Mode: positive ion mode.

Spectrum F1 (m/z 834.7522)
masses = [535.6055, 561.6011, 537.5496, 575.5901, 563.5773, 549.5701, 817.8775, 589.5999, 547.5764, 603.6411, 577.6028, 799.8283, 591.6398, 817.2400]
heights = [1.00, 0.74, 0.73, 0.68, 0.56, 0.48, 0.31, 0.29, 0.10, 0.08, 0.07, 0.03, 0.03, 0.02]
Best ion formula, uncertain: C52H100NO6+. It comes off at 1648 s.

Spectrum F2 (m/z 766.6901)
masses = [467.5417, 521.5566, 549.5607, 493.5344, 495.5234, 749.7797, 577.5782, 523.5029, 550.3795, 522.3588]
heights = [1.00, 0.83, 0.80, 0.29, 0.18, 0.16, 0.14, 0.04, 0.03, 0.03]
Best ion formula, uncertain: C47H92NO6+. This scan alone may not settle the call. It comes off at 1596 s.

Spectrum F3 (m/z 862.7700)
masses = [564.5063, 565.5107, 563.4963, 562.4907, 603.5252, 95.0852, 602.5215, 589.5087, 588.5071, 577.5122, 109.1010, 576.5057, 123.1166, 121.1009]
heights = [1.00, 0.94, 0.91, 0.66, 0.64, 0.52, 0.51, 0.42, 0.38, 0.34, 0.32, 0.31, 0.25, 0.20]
Best ion formula, uncertain: C54H102NO6+. What was isolated is the M+2 isotope of that ion. It comes off at 1656 s.

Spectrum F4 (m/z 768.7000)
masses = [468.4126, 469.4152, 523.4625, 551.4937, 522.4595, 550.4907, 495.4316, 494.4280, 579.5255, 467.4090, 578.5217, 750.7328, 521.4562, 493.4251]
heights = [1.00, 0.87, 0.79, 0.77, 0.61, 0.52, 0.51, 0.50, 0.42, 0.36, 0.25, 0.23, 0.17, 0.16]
Best ion formula, uncertain: C47H92NO6+. What was isolated is the M+2 isotope of that ion. It comes off at 1599 s.

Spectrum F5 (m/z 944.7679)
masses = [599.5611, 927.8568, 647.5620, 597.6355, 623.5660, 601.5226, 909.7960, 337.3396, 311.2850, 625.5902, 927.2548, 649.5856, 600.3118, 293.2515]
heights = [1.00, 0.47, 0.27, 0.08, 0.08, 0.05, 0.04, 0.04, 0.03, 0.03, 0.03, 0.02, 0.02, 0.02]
Best ion formula, uncertain: C61H102NO6+. It comes off at 1591 s.
Peaks:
- 597.6355 C43H81+
- 599.5611 C37H75O5+
- 647.5620 C41H75O5+

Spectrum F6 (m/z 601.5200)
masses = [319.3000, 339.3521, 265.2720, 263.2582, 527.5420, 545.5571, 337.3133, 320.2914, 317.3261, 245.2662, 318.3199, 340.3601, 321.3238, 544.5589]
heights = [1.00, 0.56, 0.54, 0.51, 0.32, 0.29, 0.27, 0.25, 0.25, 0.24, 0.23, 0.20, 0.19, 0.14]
Best ion formula, uncertain: C39H69O4+. This scan alone may not settle the call. It comes off at 1648 s.

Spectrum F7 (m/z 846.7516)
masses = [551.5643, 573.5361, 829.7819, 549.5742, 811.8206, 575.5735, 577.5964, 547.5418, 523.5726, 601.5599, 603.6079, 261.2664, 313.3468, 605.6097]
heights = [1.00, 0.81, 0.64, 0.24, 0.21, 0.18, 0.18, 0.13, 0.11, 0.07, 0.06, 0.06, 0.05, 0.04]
Best ion formula, uncertain: C53H100NO6+. This scan alone may not settle the call. It comes off at 1652 s.

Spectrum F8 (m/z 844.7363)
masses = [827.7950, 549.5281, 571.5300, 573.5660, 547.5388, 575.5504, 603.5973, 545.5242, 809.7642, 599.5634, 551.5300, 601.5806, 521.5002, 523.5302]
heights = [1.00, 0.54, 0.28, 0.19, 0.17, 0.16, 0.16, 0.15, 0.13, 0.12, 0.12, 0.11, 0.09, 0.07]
Best ion formula, uncertain: C53H98NO6+. It comes off at 1623 s.

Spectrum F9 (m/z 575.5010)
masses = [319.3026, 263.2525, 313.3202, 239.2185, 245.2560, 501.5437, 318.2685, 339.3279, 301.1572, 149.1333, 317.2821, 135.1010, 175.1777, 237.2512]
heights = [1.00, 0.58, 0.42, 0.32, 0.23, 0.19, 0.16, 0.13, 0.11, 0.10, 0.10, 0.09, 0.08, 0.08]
Best ion formula, uncertain: C37H67O4+. It comes off at 1646 s.

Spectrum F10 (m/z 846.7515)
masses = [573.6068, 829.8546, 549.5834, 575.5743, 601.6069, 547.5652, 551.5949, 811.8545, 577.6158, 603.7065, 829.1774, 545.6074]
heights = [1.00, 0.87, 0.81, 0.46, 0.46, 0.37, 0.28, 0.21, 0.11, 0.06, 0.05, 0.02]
Best ion formula, uncertain: C53H100NO6+. This scan alone may not settle the call. It comes off at 1643 s.

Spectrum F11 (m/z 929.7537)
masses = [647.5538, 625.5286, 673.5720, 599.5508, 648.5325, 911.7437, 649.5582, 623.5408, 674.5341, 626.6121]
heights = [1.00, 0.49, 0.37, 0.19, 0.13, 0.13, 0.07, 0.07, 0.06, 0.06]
The ion is C59H102NaO6+. Likely class: Glycerolipids. This scan alone may not settle the call. It comes off at 1659 s.
Peaks:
- 623.5408 C42H71O3+
- 625.5286 C43H70NaO+
- 648.5325 C40H72O6+•
- 911.7437 C59H100NaO5+ (H2O lost)

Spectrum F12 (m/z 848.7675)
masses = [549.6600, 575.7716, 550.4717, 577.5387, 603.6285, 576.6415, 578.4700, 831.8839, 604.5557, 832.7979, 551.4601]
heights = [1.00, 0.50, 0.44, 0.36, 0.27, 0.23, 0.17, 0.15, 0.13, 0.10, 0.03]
Best ion formula, uncertain: C53H102NO6+. This scan alone may not settle the call. It comes off at 1661 s.

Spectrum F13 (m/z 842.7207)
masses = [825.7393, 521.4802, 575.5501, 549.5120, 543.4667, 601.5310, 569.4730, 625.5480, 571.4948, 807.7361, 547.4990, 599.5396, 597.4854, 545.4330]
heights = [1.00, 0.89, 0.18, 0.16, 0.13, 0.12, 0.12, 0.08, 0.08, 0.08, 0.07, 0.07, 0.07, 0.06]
Best ion formula, uncertain: C53H96NO6+. It comes off at 1597 s.

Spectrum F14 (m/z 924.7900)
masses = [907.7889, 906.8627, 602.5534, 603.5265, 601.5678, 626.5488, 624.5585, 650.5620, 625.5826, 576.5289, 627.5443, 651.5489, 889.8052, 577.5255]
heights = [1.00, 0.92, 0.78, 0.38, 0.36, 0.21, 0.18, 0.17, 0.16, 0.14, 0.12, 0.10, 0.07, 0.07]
Best ion formula, uncertain: C59H104NO6+. What was isolated is the M+2 isotope of that ion. It comes off at 1632 s.

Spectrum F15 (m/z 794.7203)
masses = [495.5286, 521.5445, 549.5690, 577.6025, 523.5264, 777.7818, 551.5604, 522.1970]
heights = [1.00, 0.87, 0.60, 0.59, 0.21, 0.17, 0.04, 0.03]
Best ion formula, uncertain: C49H96NO6+. This scan alone may not settle the call. Some main peaks are unassigned, so the spectrum may be mixed. It comes off at 1631 s.

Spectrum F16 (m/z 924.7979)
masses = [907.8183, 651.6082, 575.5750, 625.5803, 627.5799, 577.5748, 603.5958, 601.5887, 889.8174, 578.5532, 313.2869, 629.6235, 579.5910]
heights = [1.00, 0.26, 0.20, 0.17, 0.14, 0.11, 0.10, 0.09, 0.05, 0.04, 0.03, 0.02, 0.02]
Best ion formula, uncertain: C59H106NO6+. This scan alone may not settle the call. Some main peaks are unassigned, so the spectrum may be mixed. It comes off at 1654 s.

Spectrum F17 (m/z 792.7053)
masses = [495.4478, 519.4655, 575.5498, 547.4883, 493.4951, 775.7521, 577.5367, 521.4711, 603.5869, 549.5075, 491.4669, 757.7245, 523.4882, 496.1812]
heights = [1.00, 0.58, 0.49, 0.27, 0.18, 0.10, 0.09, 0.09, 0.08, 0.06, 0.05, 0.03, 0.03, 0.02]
The ion is C49H94NO6+. This scan alone may not settle the call. It comes off at 1608 s.

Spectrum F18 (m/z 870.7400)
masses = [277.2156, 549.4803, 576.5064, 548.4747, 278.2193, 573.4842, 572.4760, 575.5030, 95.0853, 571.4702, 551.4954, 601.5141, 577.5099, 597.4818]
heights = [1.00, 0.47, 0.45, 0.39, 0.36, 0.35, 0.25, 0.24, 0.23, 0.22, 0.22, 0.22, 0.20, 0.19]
Best ion formula, uncertain: C55H98NO6+. It comes off at 1602 s.

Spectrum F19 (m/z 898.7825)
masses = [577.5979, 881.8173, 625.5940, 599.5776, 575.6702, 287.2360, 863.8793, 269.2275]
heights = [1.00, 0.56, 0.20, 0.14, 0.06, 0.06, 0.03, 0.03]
Best ion formula, uncertain: C57H104NO6+. It comes off at 1660 s.

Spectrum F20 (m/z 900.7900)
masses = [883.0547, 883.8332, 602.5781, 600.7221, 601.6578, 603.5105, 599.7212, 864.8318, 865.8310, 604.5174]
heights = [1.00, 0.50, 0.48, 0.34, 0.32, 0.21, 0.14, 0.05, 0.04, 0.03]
Best ion formula, uncertain: C57H104NO6+. What was isolated is the M+2 isotope of that ion. It comes off at 1640 s.

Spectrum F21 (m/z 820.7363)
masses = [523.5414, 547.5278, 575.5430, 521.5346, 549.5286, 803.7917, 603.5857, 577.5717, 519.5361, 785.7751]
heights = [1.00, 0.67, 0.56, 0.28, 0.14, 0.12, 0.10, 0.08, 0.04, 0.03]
Best ion formula, uncertain: C51H98NO6+. It comes off at 1639 s.

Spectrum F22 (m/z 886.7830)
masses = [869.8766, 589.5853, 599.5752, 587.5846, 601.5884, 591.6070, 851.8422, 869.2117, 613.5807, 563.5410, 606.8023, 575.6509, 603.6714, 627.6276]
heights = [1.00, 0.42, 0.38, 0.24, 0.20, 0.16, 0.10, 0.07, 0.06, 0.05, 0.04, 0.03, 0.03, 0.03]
Best ion formula, uncertain: C56H104NO6+. Some main peaks are unassigned, so the spectrum may be mixed. It comes off at 1661 s.

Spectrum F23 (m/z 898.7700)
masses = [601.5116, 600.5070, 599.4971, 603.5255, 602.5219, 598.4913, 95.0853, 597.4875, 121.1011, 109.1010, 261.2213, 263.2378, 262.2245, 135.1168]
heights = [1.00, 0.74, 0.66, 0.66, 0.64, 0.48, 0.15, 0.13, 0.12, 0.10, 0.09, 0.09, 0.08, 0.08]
The ion is C57H102NO6+. What was isolated is the M+2 isotope of that ion. It comes off at 1622 s.

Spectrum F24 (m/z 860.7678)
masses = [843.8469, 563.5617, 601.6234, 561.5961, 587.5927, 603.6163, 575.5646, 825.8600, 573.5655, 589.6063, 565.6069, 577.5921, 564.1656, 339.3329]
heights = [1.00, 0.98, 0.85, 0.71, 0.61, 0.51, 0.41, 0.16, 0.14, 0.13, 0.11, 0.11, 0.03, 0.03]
Best ion formula, uncertain: C54H102NO6+. It comes off at 1658 s.

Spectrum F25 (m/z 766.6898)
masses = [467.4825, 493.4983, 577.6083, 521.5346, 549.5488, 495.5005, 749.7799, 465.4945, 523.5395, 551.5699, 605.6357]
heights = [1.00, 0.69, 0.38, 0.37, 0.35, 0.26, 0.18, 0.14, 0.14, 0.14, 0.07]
Best ion formula, uncertain: C47H92NO6+. It comes off at 1606 s.
Peaks:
- 467.4825 C31H63O2+
- 493.4983 C33H65O2+

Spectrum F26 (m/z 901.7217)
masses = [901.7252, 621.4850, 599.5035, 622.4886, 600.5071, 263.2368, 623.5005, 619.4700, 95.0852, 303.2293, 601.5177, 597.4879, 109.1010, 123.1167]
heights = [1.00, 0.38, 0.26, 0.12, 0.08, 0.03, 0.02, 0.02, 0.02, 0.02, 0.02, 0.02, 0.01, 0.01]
Best ion formula, uncertain: C57H98NaO6+. It comes off at 1614 s.
Peaks:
- 95.0852 C7H11+
- 263.2368 C18H31O+
- 303.2293 C18H32NaO2+
- 597.4879 C39H65O4+
- 599.5035 C39H67O4+
- 901.7252 C57H98NaO6+ (precursor)

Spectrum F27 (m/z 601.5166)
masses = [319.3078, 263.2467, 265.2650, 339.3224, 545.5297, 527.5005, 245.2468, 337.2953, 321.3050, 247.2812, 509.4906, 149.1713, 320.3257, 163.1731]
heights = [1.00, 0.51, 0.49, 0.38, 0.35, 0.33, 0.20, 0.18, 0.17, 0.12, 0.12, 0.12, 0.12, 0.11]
Best ion formula, uncertain: C39H69O4+. This scan alone may not settle the call. It comes off at 1638 s.

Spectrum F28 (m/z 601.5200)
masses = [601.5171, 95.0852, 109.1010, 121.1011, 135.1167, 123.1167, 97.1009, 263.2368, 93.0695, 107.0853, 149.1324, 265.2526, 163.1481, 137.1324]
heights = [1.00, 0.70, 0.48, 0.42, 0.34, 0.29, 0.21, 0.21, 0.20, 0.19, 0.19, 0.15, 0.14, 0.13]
Likely formula C39H70O5 ([M+H-H2O]+, ion C39H69O4+). It comes off at 1647 s.
Peaks:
- 93.0695 C7H9+
- 95.0852 C7H11+
- 97.1009 C7H13+
- 107.0853 C8H11+
- 109.1010 C8H13+
- 121.1011 C9H13+
- 123.1167 C9H15+
- 135.1167 C10H15+
- 137.1324 C10H17+
- 149.1324 C11H17+
- 163.1481 C12H19+
- 263.2368 C18H31O+
- 265.2526 C18H33O+
- 601.5171 C39H69O4+ (precursor)

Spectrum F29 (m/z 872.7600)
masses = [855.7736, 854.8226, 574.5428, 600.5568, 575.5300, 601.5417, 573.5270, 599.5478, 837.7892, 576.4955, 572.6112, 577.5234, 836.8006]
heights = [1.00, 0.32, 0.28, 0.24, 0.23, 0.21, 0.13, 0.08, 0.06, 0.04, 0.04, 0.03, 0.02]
Best ion formula, uncertain: C55H100NO6+. What was isolated is the M+2 isotope of that ion. It comes off at 1610 s.

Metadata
Acquired on: LTQ Velos ETD
Run type: pooled QC
Method: LC-MS/MS lipidomics, positive mode
Study: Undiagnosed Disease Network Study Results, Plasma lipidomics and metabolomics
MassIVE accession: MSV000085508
